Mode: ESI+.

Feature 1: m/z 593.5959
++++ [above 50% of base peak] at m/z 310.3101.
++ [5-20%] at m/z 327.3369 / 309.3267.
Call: Likely CCCCCCCCCCCCCCCCCC(=O)NCCNC(=O)CCCCCCCCCCCCCCCCC or a close isomer (C38H76N2O2, [M+H]+). Likely class: Fatty Acyls. RT 3761 s.
Candidates for C38H76N2O2 [M+H]+, with the chance of each: CCCCCCCCCCCCCCCCCC(=O)NCCNC(=O)CCCCCCCCCCCCCCCCC, p=0.75; other, p=0.25

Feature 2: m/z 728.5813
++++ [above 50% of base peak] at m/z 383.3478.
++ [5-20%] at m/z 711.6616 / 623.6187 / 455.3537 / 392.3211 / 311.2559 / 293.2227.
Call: The ion is C45H78NO6+. A better scan would help confirm this. Much of the strong signal is not assigned to this ion. RT 3764 s.

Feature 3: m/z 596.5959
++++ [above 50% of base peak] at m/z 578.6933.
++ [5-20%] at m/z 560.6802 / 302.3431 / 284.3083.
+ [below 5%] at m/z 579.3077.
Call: Best ion formula, uncertain: C38H78NO3+. Much of the strong signal is not assigned to this ion. RT 3772 s.

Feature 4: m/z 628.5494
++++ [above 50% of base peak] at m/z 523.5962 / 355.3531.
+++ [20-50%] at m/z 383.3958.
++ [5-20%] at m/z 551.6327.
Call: The ion is C37H74NO6+. A better scan would help confirm this. Much of the strong signal is not assigned to this ion. RT 3775 s.

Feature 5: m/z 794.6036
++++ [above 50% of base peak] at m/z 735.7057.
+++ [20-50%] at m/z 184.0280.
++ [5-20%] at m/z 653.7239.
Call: Best ion formula, uncertain: C46H85NO7P+. A better scan would help confirm this. Much of the strong signal is not assigned to this ion. RT 3776 s.

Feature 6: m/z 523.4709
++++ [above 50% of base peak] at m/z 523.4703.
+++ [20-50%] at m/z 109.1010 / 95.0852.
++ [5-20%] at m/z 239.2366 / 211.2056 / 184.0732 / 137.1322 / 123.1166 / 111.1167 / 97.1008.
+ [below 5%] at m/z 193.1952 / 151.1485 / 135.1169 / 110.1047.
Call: Best ion formula, uncertain: C33H63O4+. RT 3778 s.

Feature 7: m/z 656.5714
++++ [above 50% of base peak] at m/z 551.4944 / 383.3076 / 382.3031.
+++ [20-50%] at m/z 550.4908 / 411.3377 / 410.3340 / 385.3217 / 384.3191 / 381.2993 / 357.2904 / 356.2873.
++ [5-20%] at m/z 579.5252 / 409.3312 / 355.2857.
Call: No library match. No formula scored well. RT 3781 s.

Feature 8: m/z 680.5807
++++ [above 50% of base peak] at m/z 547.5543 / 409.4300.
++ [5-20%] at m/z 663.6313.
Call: The ion is C41H78NO6+. A better scan would help confirm this. RT 3782 s.

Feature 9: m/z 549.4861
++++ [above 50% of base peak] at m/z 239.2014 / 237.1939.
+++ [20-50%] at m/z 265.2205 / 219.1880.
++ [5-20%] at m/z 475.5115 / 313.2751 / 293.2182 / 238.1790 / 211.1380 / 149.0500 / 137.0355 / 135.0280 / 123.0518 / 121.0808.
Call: The ion is C35H65O4+. A better scan would help confirm this. Much of the strong signal is not assigned to this ion. RT 3785 s.

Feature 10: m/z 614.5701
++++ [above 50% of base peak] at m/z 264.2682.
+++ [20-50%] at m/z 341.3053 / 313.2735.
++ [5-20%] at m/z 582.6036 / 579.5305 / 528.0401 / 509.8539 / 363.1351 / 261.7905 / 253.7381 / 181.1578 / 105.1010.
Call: The ion is C37H76NO5+. A better scan would help confirm this. RT 3788 s.

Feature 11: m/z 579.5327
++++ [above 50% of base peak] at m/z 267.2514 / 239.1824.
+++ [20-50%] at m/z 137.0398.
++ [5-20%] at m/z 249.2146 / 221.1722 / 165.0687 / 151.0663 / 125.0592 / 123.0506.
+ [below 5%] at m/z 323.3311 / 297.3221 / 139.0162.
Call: The ion is C37H71O4+. A better scan would help confirm this. Much of the strong signal is not assigned to this ion. RT 3789 s.

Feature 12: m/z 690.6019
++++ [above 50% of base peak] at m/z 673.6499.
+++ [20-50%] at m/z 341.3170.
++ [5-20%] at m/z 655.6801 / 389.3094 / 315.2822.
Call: Likely inorganic or metal-containing ion. RT 3792 s.

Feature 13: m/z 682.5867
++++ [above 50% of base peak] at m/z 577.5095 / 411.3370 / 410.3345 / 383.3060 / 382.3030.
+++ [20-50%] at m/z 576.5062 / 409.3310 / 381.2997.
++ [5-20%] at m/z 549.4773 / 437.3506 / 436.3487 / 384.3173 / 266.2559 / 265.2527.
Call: Best ion formula, uncertain: C41H78NO6+. The selected precursor is its M+2 isotope peak. RT 3799 s.

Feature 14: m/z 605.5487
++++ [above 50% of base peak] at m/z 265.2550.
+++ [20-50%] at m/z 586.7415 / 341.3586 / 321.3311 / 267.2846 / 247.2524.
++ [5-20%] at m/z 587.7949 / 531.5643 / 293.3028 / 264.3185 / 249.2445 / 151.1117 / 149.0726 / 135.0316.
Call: Best ion formula, uncertain: C39H73O4+. RT 3802 s.

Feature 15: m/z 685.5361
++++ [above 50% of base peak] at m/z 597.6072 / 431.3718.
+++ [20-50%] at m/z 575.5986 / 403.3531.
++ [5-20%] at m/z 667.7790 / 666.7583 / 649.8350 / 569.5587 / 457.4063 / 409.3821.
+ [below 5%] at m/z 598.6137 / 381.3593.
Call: The ion is C41H74NaO6+. A better scan would help confirm this. RT 3803 s.

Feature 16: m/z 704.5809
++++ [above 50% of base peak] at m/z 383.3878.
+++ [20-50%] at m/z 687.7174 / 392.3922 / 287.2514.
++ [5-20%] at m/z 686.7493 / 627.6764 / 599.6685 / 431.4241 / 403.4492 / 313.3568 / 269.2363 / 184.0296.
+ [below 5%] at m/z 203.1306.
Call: Best ion formula, uncertain: C43H78NO6+. RT 3805 s.

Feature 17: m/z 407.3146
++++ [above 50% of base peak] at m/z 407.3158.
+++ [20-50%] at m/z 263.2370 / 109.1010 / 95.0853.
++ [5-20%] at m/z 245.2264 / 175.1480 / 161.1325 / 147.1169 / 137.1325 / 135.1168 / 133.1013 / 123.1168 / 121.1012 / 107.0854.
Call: Best ion formula, uncertain: C25H43O4+. RT 3814 s.

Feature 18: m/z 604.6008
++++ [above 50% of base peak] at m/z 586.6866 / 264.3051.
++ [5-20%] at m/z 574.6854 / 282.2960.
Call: The ion is C40H78NO2+. A better scan would help confirm this. Much of the strong signal is not assigned to this ion. RT 3818 s.

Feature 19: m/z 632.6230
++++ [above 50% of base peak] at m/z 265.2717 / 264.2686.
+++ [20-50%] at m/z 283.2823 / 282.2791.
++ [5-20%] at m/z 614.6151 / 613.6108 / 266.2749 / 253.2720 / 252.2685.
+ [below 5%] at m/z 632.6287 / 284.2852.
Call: Best ion formula, uncertain: C42H80NO2+. The selected precursor is its M+2 isotope peak. RT 3818 s.

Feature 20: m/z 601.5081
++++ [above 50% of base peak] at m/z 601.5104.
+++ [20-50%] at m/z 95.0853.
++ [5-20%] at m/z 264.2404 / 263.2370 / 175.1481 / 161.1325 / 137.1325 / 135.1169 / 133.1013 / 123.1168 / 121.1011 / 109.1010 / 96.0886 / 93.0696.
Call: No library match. No formula scored well. Low-mass fragments fit 135.1169 C10H15+, 123.1168 C9H15+, 121.1011 C9H13+, 109.1010 C8H13+, 95.0853 C7H11+. RT 3833 s.

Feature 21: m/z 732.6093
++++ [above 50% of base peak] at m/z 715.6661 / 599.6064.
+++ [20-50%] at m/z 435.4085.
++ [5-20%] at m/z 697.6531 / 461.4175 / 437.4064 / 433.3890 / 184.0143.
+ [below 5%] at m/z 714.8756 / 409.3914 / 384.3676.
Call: The ion is C45H82NO6+. A better scan would help confirm this. Much of the strong signal is not assigned to this ion. RT 3843 s.

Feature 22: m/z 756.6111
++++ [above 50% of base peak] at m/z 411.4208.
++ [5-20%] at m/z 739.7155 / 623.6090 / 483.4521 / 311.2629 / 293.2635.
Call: Best ion formula, uncertain: C47H82NO6+. RT 3863 s.

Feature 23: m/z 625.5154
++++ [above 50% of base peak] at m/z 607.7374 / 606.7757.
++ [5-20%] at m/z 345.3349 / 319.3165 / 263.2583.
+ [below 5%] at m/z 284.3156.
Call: The ion is C41H69O4+. A better scan would help confirm this. Much of the strong signal is not assigned to this ion. RT 3864 s.

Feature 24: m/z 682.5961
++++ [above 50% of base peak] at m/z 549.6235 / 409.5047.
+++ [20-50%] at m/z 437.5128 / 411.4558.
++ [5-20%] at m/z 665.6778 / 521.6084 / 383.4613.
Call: The ion is C41H80NO6+. A better scan would help confirm this. RT 3879 s.

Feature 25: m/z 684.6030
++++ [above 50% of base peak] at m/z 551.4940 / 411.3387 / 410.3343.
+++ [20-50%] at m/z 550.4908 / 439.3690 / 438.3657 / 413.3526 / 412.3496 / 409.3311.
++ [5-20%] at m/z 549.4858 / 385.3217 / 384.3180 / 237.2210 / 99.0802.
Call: Best ion formula, uncertain: C41H80NO6+. The selected precursor is its M+2 isotope peak. RT 3884 s.

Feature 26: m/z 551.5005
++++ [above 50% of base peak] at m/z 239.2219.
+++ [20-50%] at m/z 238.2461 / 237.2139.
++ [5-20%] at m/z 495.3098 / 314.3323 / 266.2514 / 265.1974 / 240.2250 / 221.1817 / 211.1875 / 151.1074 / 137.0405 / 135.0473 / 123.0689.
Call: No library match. No formula scored well. Low-mass fragments fit 151.1074 C5H15N2O3+. RT 3889 s.

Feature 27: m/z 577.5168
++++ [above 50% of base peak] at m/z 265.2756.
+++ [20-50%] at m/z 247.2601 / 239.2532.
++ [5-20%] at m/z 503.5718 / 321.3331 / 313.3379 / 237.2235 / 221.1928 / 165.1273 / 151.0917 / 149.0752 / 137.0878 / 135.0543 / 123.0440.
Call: The ion is C37H69O4+. A better scan would help confirm this. Much of the strong signal is not assigned to this ion. RT 3895 s.

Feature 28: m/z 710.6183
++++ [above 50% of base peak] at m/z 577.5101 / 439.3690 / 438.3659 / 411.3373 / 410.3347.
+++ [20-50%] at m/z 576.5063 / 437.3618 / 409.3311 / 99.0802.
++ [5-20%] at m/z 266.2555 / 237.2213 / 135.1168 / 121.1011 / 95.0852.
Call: Best ion formula, uncertain: C43H82NO6+. The selected precursor is its M+2 isotope peak. RT 3897 s.

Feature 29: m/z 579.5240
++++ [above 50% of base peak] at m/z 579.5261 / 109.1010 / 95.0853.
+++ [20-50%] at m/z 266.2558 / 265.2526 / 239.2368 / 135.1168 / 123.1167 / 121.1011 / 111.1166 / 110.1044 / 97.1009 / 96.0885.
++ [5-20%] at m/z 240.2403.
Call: Best ion formula, uncertain: C37H69O4+. RT 3898 s.

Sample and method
Source: Papio anubis
Instrument: LTQ Orbitrap Velos (Thermo Scientific)
Material: fetal cardiac tissue
Title: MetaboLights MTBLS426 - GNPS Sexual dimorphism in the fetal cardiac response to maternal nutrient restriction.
